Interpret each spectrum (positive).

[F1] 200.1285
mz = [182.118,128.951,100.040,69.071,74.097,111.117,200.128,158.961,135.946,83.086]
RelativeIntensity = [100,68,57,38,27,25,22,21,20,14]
By mass alone: 111.117 C8H15+, 100.040 C4H6NO2+. Eluted at 26.6 min.

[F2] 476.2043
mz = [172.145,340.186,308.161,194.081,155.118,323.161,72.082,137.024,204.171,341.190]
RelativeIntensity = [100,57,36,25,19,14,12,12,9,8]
By mass alone: 172.145 C8H18N3O+, 155.118 C8H15N2O+. Eluted at 26.9 min.

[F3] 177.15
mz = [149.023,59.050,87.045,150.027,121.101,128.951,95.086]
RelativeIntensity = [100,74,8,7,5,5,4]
By mass alone: 121.101 C9H13+. Eluted at 25.7 min.

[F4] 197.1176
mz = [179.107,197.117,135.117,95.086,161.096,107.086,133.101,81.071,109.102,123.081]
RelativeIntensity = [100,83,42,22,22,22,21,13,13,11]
By mass alone: 135.117 C10H15+, 133.101 C10H13+, 123.081 C8H11O+, 109.102 C8H13+, 107.086 C8H11+, 95.086 C7H11+. Eluted at 26.6 min.

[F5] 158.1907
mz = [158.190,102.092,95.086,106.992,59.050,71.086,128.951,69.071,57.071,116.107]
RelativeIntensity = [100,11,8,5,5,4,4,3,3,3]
Unknown. Eluted at 26.5 min.

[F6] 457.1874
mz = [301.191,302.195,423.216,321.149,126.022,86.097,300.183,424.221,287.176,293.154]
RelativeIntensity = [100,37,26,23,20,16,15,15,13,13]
Likely calcium adduct ion: CaC17H34N2O8Na+. Eluted at 26.8 min.

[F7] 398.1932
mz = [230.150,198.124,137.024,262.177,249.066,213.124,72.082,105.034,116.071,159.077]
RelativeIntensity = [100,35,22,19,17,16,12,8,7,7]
By mass alone: 159.077 C6H11N2O3+, 116.071 C5H10NO2+. Eluted at 27.1 min.

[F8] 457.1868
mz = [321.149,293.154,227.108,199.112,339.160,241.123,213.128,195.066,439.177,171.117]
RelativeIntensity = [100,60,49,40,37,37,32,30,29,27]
Likely calcium adduct ion: CaC16H35NO11+. Eluted at 25.8 min.

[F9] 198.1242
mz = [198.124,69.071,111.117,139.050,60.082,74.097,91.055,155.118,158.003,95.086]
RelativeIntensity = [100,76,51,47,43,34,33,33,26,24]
By mass alone: 155.118 C8H15N2O+, 139.050 C6H7N2O2+, 95.086 C7H11+, 91.055 C7H7+. Possible markers: 91.055 (benzyl or tropylium). Eluted at 25.9 min.

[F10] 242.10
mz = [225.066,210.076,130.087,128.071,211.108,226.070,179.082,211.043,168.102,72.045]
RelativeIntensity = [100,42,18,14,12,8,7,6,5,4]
By mass alone: 130.087 C6H12NO2+, 128.071 C6H10NO2+. Eluted at 26.4 min.

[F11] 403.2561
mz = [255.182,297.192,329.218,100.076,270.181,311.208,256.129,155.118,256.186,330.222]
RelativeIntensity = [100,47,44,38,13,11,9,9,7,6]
By mass alone: 155.118 C8H15N2O+, 100.076 C5H10NO+. Eluted at 26.4 min.

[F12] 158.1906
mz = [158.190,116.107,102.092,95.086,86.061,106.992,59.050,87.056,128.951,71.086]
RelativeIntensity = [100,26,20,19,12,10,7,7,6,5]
No annotation. Eluted at 25.8 min.

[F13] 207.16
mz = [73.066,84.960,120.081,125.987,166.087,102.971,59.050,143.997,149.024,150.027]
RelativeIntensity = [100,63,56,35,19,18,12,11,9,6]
By mass alone: 120.081 C8H10N+. Possible markers: 120.081 (phenylalanine immonium). Eluted at 26.1 min.

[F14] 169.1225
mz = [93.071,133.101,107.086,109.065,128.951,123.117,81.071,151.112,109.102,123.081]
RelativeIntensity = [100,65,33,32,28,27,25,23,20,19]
By mass alone: 151.112 C10H15O+, 123.117 C9H15+, 123.081 C8H11O+, 109.102 C8H13+, 109.065 C7H9O+, 107.086 C8H11+, 93.071 C7H9+. Eluted at 25.8 min.

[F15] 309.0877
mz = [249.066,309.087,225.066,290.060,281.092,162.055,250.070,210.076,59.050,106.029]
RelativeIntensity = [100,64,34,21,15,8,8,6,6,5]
Not annotated. Eluted at 27.2 min.

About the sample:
Organism or sample type: Aspergillus terreus
Acquired on: Q Exactive
Title: FAC-MS A terreus
Keywords: FAC-MS
Accession: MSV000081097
